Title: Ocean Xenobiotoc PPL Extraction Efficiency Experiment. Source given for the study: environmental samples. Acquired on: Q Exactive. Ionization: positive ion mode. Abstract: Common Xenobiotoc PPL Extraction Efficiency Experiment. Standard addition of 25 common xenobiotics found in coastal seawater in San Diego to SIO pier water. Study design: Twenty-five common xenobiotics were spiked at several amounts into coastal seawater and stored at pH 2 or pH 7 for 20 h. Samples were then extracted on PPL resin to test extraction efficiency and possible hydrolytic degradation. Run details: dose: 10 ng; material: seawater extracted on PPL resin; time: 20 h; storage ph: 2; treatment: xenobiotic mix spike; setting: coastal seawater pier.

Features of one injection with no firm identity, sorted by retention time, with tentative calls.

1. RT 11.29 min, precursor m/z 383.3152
79.055;7% = C6H7+ / 81.071;27% = C6H9+
83.086;20% = C6H11+ / 93.070;14% = C7H9+
95.086;29% = C7H11+ / 97.065;8% = C6H9O+
97.102;18% = C7H13+ / 105.070;8% = C8H9+
107.086;17% = C8H11+ / 109.102;28% = C8H13+
111.117;8% = C8H15+ / 119.086;13% = C9H11+
121.101;20% / 123.081;19% = C8H11O+
123.117;16% = C9H15+ / 133.101;18%
135.117;17% = C10H15+ / 137.096;11% = C9H13O+
147.117;12% = C11H15+ / 149.133;16% = C11H17+
151.112;8% = C10H15O+ / 161.133;10% = C12H17+
163.148;10% = C12H19+ / 165.127;8% = C11H17O+
175.148;10% = C13H19+ / 177.164;8% = C13H21+
189.164;12% = C14H21+ / 193.122;8% = C12H17O2+
207.174;11% = C14H23O+ / 235.169;36%
253.179;12% = C15H25O3+ / 291.267;9%
305.284;26% / 319.263;20%
333.279;100% = C22H37O2+ / 383.314;13% = precursor
Result: C23H43O4+; most likely C23H42O4 as [M+H]+. No structure assigned. (p = 0.77)

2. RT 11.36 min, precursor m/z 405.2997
109.102;5% = C8H13+ / 219.174;7% = C15H23O+
247.169;17% = C16H23O2+ / 275.164;100% = C17H23O3+
293.175;25% = C17H25O4+ / 405.298;22% = precursor
Result: Best ion formula, uncertain: C25H41O4+. (p = 0.81)

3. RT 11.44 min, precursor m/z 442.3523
79.055;14% = C6H7+ / 81.070;72% = C6H9+
83.086;37% = C6H11+ / 85.066;18% = C5H9O+
93.071;28% = C7H9+ / 95.086;90% = C7H11+
97.102;35% = C7H13+ / 99.081;14% = C6H11O+
107.086;33% = C8H11+ / 109.101;67% = C8H13+
111.081;21% = C7H11O+ / 111.118;14% = C8H15+
119.086;17% = C9H11+ / 121.101;34%
123.117;47% = C9H15+ / 133.102;22%
135.117;36% = C10H15+ / 137.132;27% = C10H17+
147.117;15% = C11H15+ / 149.132;22% = C11H17+
151.076;17% = C9H11O2+ / 161.133;14% = C12H17+
163.149;19% = C12H19+ / 175.149;18% = C13H19+
177.165;13% = C13H21+ / 197.081;58% = C10H13O4+
211.097;20% = C11H15O4+ / 231.212;21% = C17H27+
277.218;21% / 281.176;17%
295.226;100% / 309.206;25%
361.275;25% = C23H37O3+ / 375.328;29%
389.342;19% / 393.337;35%
Result: Best ion formula, uncertain: C25H48NO5+. (p = 0.85)

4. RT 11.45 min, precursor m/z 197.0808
81.071;17% = C6H9+ / 83.061;8%
83.086;7% = C6H11+ / 85.077;6%
93.070;9% = C7H9+ / 95.061;7%
95.086;56% = C7H11+ / 97.076;7%
99.081;7% = C6H11O+ / 107.086;7% = C8H11+
109.101;20% = C8H13+ / 110.072;50%
111.081;10% = C7H11O+ / 111.092;15%
112.087;8% / 113.083;8%
113.108;8% / 123.081;67% = C8H11O+
123.117;7% / 126.066;8%
126.103;6% / 133.102;9%
137.060;10% = C8H9O2+ / 137.082;21%
137.096;7% / 138.103;7%
141.091;48% = C8H13O2+ / 151.075;100% = C9H11O2+
151.098;54% / 151.148;13%
155.093;13% / 161.096;6%
179.093;20% / 179.107;13%
180.150;9% / 197.081;76% = precursor
Result: [M+H]+ of C10H12O4; best candidate, uncertain: Cantharidin, CC12C(=O)OC(=O)C1(C)C1CCC2O1. (p = 0.62).
Ranked candidates for C10H12O4 [M+H]+: Cantharidin, CC12C(=O)OC(=O)C1(C)C1CCC2O1 62%; 1,6-dimethyl-4,10-dioxatricyclo[5.2.1.02,6]decane-3,5-dione, CC12CCC(O1)C1(C)C(=O)OC(=O)C21 5%; 7,11-dioxatricyclo[4.3.3.01,6]dodecane-8,10-dione, O=C1CC23CCCCC2(COC3=O)O1 5%; none of these 28%

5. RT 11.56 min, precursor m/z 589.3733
85.077;5% / 95.086;6% = C7H11+
107.086;5% = C8H11+ / 109.101;6% = C8H13+
133.102;4% / 155.071;7% = C8H11O3+
179.107;9% = C11H15O2+ / 207.102;13% = C12H15O3+
211.132;15% / 235.169;5% = C15H23O2+
247.134;5% = C15H19O3+ / 249.185;23% = C16H25O2+
263.164;100% = C16H23O3+ / 267.197;8% = C16H27O3+
277.181;6% = C17H25O3+ / 371.222;21% = C23H31O4+
399.218;6% = C24H31O5+ / 427.283;47%
Result: Best ion formula, uncertain: C34H53O8+. (p = 0.81)

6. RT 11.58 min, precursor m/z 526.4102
81.071;26% = C6H9+ / 83.086;15% = C6H11+
93.070;18% = C7H9+ / 95.049;13% = C6H7O+
95.086;33% = C7H11+ / 105.070;13% = C8H9+
107.086;26% = C8H11+ / 109.065;34% = C7H9O+
109.102;27% = C8H13+ / 119.086;22% = C9H11+
121.101;35% / 123.117;18% = C9H15+
133.101;28% / 135.081;13% = C9H11O+
135.117;23% = C10H15+ / 137.059;49% = C8H9O2+
147.117;54% = C11H15+ / 149.097;17% = C10H13O+
155.071;13% = C8H11O3+ / 161.096;18% = C11H13O+
163.112;15% = C11H15O+ / 165.127;89% = C11H17O+
175.112;25% = C12H15O+ / 179.107;16% = C11H15O2+
193.122;67% = C12H17O2+ / 203.107;13% = C13H15O2+
211.133;45% = C12H19O3+ / 221.117;46% = C13H17O3+
231.175;19% = C16H23O+ / 239.128;21% = C13H19O4+
249.185;100% = C16H25O2+ / 267.196;35% = C16H27O3+
277.180;61% = C17H25O3+ / 295.191;47% = C17H27O4+
379.321;57% = C24H43O3+ / 407.317;47% = C25H43O4+
Result: Best ion formula, uncertain: C30H56NO6+. (p = 0.54)

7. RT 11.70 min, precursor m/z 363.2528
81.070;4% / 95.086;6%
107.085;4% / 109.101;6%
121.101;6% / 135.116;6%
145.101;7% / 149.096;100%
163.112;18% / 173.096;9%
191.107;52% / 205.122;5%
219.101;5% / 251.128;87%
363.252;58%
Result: Formula candidates: C22H35O4+ (score 0.85, explains 68%). If C22H35O4+: fragments: 251.128 C14H19O4+, 191.107 C12H15O2+, 173.096 C12H13O+, 163.112 C11H15O+, 149.096 C10H13O+, 145.101 C11H13+, 135.116 C10H15+, 109.101 C8H13+, 107.085 C8H11+, 95.086 C7H11+, 81.070 C6H9+.

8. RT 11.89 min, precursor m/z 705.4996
85.102;15% = C6H13+ / 327.078;100% = C18H16O4P+
453.218;40% / 579.360;50% = C36H52O4P+
705.502;73% = precursor
Result: Best ion formula, uncertain: C45H70O4P+. (p = 0.67).
Ranked candidates for C45H69O4P [M+H]+: tris(2-nonylphenyl) phosphate, CCCCCCCCCc1ccccc1OP(=O)(Oc1ccccc1CCCCCCCCC)Oc1ccccc1CCCCCCCCC 9%; tris[2-(7-methyloctyl)phenyl] phosphate, CC(C)CCCCCCc1ccccc1OP(=O)(Oc1ccccc1CCCCCCC(C)C)Oc1ccccc1CCCCCCC(C)C 7%; tris(4-nonylphenyl) phosphate, CCCCCCCCCc1ccc(OP(=O)(Oc2ccc(CCCCCCCCC)cc2)Oc2ccc(CCCCCCCCC)cc2)cc1 7%; CCCCCCC(C)(C)c1ccc(OP(=O)(Oc2ccc(C(C)(C)CCCCCC)cc2)Oc2ccc(C(C)(C)CCCCCC)cc2)cc1 (in silico) 4%; none of these 73%

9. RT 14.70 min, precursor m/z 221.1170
90.977;100% / 133.101;6%
137.060;8% = C8H9O2+ / 161.096;53% = C11H13O+
165.055;39% = C9H9O3+ / 175.111;12% = C12H15O+
175.148;4% / 179.107;34% = C11H15O2+
203.106;12% = C13H15O2+ / 221.117;42% = precursor
Result: The ion is C13H17O3+. (p = 0.99)
